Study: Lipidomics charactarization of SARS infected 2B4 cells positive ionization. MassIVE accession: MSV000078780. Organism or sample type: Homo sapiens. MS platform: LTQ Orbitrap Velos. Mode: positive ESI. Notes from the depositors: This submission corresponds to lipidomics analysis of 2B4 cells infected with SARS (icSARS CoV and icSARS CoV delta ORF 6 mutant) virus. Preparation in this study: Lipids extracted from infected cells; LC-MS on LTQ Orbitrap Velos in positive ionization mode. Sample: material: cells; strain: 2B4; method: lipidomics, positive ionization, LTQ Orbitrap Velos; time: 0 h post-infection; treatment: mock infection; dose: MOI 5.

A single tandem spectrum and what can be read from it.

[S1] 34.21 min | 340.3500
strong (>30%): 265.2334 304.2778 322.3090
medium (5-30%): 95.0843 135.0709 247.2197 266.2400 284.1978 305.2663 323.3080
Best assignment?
Fragments with one fitting formula: 95.0843 C7H11+. Formula: undetermined. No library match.
